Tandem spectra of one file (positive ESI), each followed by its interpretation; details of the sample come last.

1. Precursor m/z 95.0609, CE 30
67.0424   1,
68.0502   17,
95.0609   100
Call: Ion C5H7N2+, likely [M+H]+ of C5H6N2; structure open. Estimated probability 0.86. Observed at 789 s.
Structure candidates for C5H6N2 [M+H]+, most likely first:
  13% 1-Vinylimidazole, C=Cn1ccnc1
  4% 3-Pyridinamine, Nc1cccnc1
  83% none of these
Annotated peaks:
  68.0502 = C4H6N+ (HCN lost)
  95.0609 = C5H7N2+ (precursor)

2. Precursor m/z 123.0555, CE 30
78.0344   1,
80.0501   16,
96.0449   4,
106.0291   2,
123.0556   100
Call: Tentatively Nicotinamide, NC(=O)c1cccnc1 (C6H6N2O, [M+H]+). Likely class: Pyridines and derivatives. Estimated probability 0.65. Observed at 833 s.
Structure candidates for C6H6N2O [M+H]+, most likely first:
  65% Nicotinamide, NC(=O)c1cccnc1
  35% none of these
Annotated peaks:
  78.0344 = C5H4N+ (CH3NO lost)
  80.0501 = C5H6N+ (HNCO lost)
  96.0449 = C5H6NO+ (HCN lost)
  106.0291 = C6H4NO+ (NH3 lost)
  123.0556 = C6H7N2O+ (precursor)

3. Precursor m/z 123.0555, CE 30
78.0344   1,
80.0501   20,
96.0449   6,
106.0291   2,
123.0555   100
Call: Tentatively Nicotinamide, NC(=O)c1cccnc1 (C6H6N2O, [M+H]+). Estimated probability 0.65. Observed at 741 s.
Structure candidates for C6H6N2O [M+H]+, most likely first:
  65% Nicotinamide, NC(=O)c1cccnc1
  35% none of these
Annotated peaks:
  78.0344 = C5H4N+ (CH3NO lost)
  80.0501 = C5H6N+ (HNCO lost)
  96.0449 = C5H6NO+ (HCN lost)
  106.0291 = C6H4NO+ (NH3 lost)
  123.0555 = C6H7N2O+ (precursor)

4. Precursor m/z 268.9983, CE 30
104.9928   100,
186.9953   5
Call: Reads as salt cluster ion (C6H9O6Na4+). Estimated probability 0.97. Observed at 734 s.

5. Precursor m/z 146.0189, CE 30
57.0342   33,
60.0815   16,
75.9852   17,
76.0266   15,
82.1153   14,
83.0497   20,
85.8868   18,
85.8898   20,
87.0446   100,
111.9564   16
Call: Formula: undetermined. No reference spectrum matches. Observed at 828 s.

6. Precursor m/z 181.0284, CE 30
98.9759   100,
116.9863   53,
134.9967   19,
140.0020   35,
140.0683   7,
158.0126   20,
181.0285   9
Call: Reads as calcium adduct ion (CaC6H9N2O2+). Estimated probability 0.89. Observed at 795 s.

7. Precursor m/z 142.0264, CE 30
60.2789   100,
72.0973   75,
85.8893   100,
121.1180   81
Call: Ion formula C2H9NO4P+; adduct and structure open. Much of the strong signal is not assigned to this ion. Observed at 781 s.

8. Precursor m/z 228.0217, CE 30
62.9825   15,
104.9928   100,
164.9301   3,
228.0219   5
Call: Reads as salt cluster ion (C6H9NO4Na3+). Estimated probability 0.97. Observed at 733 s.

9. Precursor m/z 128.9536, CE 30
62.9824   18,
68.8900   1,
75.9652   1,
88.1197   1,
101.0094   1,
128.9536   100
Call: Likely inorganic or metal-containing ion. Estimated probability 0.65. Observed at 733 s.

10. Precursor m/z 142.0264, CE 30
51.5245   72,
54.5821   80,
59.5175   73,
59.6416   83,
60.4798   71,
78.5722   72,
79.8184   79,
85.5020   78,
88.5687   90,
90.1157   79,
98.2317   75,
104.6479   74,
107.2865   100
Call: Best ion formula, uncertain: C2H9NO4P+. A better scan would help confirm this. Much of the strong signal is not assigned to this ion. Observed at 785 s.

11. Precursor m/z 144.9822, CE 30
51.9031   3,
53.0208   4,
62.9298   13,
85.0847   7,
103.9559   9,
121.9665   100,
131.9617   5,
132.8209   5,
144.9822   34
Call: Likely inorganic or metal-containing ion. Estimated probability 0.80. Observed at 835 s.

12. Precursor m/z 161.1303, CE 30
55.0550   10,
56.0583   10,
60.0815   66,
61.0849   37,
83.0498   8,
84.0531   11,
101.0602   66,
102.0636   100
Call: Fragments with one fitting formula: 101.0602 C5H9O2+. Formula: undetermined. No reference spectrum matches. The spectrum may be mixed. Observed at 755 s.

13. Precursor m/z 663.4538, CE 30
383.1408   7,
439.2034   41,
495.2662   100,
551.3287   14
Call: Likely Tris(2,4-di-tert-butylphenyl)phosphate, CC(C)(C)c1ccc(OP(=O)(Oc2ccc(C(C)(C)C)cc2C(C)(C)C)Oc2ccc(C(C)(C)C)cc2C(C)(C)C)c(C(C)(C)C)c1 or a close isomer (C42H63O4P, [M+H]+). Likely class: Organic phosphoric acids and derivatives. Estimated probability 0.83. Observed at 784 s.
Structure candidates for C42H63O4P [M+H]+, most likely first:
  43% Tris(2,4-di-tert-butylphenyl)phosphate, CC(C)(C)c1ccc(OP(=O)(Oc2ccc(C(C)(C)C)cc2C(C)(C)C)Oc2ccc(C(C)(C)C)cc2C(C)(C)C)c(C(C)(C)C)c1
  3% tris(3,5-ditert-butylphenyl) phosphate, CC(C)(C)c1cc(OP(=O)(Oc2cc(C(C)(C)C)cc(C(C)(C)C)c2)Oc2cc(C(C)(C)C)cc(C(C)(C)C)c2)cc(C(C)(C)C)c1
  54% none of these
Annotated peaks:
  383.1408 = C22H24O4P+
  439.2034 = C26H32O4P+
  495.2662 = C30H40O4P+
  551.3287 = C34H48O4P+

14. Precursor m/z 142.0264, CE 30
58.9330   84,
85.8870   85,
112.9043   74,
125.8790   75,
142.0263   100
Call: Best ion formula, uncertain: C2H9NO4P+. Much of the strong signal is not assigned to this ion. Observed at 773 s.

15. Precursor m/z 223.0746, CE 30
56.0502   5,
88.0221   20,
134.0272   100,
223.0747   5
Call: Likely Cystathionine, NC(CCSCC(N)C(=O)O)C(=O)O (C7H14N2O4S, [M+H]+). Likely class: Carboxylic acids and derivatives. Estimated probability 0.88. Observed at 746 s.
Structure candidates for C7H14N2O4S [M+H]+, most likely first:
  88% Cystathionine, NC(CCSCC(N)C(=O)O)C(=O)O
  12% none of these
Annotated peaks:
  56.0502 = C3H6N+
  88.0221 = C3H6NS+
  134.0272 = C4H8NO2S+ (C3H7NO2 lost)
  223.0747 = C7H15N2O4S+ (precursor)

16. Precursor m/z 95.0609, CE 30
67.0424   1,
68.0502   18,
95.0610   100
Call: Ion C5H7N2+, likely [M+H]+ of C5H6N2; structure open. Estimated probability 0.86. Observed at 781 s.
Structure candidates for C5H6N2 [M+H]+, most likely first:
  13% 1-Vinylimidazole, C=Cn1ccnc1
  4% 3-Pyridinamine, Nc1cccnc1
  83% none of these
Annotated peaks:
  68.0502 = C4H6N+ (HCN lost)
  95.0610 = C5H7N2+ (precursor)

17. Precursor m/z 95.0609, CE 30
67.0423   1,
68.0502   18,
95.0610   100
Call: Ion C5H7N2+, likely [M+H]+ of C5H6N2; structure open. Estimated probability 0.86. Observed at 785 s.
Structure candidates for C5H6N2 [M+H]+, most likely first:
  13% 1-Vinylimidazole, C=Cn1ccnc1
  4% 3-Pyridinamine, Nc1cccnc1
  83% none of these
Annotated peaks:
  68.0502 = C4H6N+ (HCN lost)
  95.0610 = C5H7N2+ (precursor)

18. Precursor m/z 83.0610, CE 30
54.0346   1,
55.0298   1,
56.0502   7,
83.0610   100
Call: Best ion formula, uncertain: C4H7N2+. Likely class: Azoles. Estimated probability 0.83. Observed at 786 s.
Structure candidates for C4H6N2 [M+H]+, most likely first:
  32% Fomepizole, Cc1cn[nH]c1
  12% 4-methylimidazole, Cc1cnc[nH]1
  4% 1-Methylimidazole, Cn1ccnc1
  4% 2-Methylimidazole, Cc1ncc[nH]1
  48% none of these
Annotated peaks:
  54.0346 = C3H4N+ (CH3N lost)
  55.0298 = C2H3N2+ (C2H4 lost)
  56.0502 = C3H6N+ (HCN lost)
  83.0610 = C4H7N2+ (precursor)

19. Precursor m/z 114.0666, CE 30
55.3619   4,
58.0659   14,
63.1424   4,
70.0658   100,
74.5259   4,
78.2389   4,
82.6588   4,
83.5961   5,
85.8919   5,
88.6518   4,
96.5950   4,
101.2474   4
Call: Best ion formula, uncertain: C4H8N3O+. Observed at 827 s.

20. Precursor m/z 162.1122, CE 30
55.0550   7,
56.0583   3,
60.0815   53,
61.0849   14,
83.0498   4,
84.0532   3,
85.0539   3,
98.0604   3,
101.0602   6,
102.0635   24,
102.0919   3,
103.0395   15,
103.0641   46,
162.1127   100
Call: Best ion formula, uncertain: C7H16NO3+. The spectrum may be mixed. Observed at 759 s.

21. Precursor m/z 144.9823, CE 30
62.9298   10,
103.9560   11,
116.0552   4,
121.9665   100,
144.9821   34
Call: Likely inorganic or metal-containing ion. Estimated probability 0.80. Observed at 805 s.

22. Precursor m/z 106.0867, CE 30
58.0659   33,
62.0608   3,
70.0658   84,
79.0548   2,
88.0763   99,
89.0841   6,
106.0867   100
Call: Tentatively Diethanolamine, OCCNCCO (C4H11NO2, [M+H]+). Estimated probability 0.62. Observed at 828 s.
Structure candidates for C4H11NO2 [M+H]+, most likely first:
  62% Diethanolamine, OCCNCCO
  38% none of these
Annotated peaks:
  58.0659 = C3H8N+ (CH4O2 lost)
  70.0658 = C4H8N+ (2 H2O lost)
  88.0763 = C4H10NO+ (H2O lost)
  106.0867 = C4H12NO2+ (precursor)

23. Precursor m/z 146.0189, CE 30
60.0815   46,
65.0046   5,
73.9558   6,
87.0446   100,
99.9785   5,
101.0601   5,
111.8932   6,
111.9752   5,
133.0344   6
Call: Formula: undetermined. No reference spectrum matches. Observed at 775 s.

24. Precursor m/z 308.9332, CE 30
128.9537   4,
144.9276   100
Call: Likely inorganic or metal-containing ion. Estimated probability 0.80. Observed at 733 s.

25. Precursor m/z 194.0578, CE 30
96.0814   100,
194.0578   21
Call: Ion formula C6H13NO4P+; adduct and structure open. A better scan would help confirm this. Estimated probability 0.92. Observed at 834 s.
Annotated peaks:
  96.0814 = C6H10N+ (H3PO4 lost)
  194.0578 = C6H13NO4P+ (precursor)

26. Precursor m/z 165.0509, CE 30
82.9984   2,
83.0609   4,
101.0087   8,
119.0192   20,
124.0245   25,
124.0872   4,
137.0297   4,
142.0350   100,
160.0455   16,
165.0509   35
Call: Reads as magnesium adduct ion (MgC6H9N2O2+). Estimated probability 0.94. Observed at 850 s.

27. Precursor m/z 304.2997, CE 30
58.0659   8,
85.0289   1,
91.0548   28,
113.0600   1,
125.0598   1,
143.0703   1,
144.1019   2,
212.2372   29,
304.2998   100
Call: [M]+ of C21H38N; a weak lead is Benzododecinium, CCCCCCCCCCCC[N+](C)(C)Cc1ccccc1 or something close to it. Likely class: Benzene and substituted derivatives. Estimated probability 0.52. Observed at 850 s.
Structure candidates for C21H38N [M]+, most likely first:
  52% Benzododecinium, CCCCCCCCCCCC[N+](C)(C)Cc1ccccc1
  48% none of these
Annotated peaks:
  58.0659 = C3H8N+
  91.0548 = C7H7+
  212.2372 = C14H30N+ (C7H8 lost)
  304.2998 = C21H38N+ (precursor)

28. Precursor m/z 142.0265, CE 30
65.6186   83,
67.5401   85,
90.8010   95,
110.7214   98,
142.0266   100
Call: Ion formula C2H9NO4P+; adduct and structure open. This ion alone may not settle the call. Much of the strong signal is not assigned to this ion. Observed at 777 s.

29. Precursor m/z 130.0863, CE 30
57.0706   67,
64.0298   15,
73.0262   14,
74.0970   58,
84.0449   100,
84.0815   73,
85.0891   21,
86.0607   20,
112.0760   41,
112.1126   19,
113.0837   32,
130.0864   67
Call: Ion C6H12NO2+, likely [M+H]+ of C6H11NO2; structure open. Estimated probability 0.89. The spectrum may be mixed. Observed at 839 s.
Structure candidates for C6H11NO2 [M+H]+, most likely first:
  20% Pipecolic acid, O=C(O)C1CCCCN1
  4% cycloleucine, NC1(C(=O)O)CCCC1
  4% 2-imino-3-methylpentanoic acid, CCC(C)C(=N)C(=O)O
  3% N-(2-methylpropyl)-2-oxoacetamide, CC(C)CNC(=O)C=O
  69% none of these
Annotated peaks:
  57.0706 = C4H9+ (C2H3NO2 lost)
  74.0970 = C4H12N+ (C2O2 lost)
  84.0449 = C4H6NO+ (C2H6O lost)
  84.0815 = C5H10N+ (CH2O2 lost)
  86.0607 = C4H8NO+ (C2H4O lost)
  112.0760 = C6H10NO+ (H2O lost)
  130.0864 = C6H12NO2+ (precursor)

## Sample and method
Sample origin: Mus musculus
Acquired on: Thermo Q Exactive HF-X Orbitrap
Run details: material: Liver; treatment: fed (control); method: HILIC positive mode; extract: acetonitrile/methanol/water 4/4/2; genotype: wild type
Study: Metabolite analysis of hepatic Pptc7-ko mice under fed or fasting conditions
